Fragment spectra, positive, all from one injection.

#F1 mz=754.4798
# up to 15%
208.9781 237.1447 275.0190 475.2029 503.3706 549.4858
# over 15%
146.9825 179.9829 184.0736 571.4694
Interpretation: Likely the lipid PE 34:2 (C39H74NO8P, [M+K]+). Another ion of the same compound would help confirm this.
Fragment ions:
179.9829 C2H8KNO4P+

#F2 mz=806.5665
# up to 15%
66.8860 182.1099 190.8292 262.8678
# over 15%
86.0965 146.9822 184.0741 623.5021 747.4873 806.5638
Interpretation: Likely the lipid PC 36:3 (C44H82NO8P, [M+Na]+).
Fragment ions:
806.5638 C44H82NNaO8P+ precursor
146.9822 C2H5NaO4P+
86.0965 C5H12N+

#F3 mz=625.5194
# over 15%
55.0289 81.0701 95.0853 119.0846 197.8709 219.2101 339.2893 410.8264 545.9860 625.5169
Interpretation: Ion formula probably C39H70NaO4+. Another ion of the same compound would help confirm this.
Fragment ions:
625.5169 C39H70NaO4+ precursor
339.2893 C21H39O3+
219.2101 C16H27+
95.0853 C7H11+
81.0701 C6H9+

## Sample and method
Sample origin: Homo sapiens
MS platform: Thermo Q Exactive Orbitrap
Study design: Lipidomics of prostate cancer 22Rv1 cells comparing control with two CRISPR knockouts of THEM6, a gene linked to treatment resistance and lipid homeostasis. Each cell line was extracted in three biological replicates with three technical injections each.
Extract: butanol-methanol 1:1
Material: prostate cancer cells
Strain: 22Rv1
Genotype: THEM6 knockout 1 (CRISPR)
Sample: condition: 22rv1_T6_KO1
Title: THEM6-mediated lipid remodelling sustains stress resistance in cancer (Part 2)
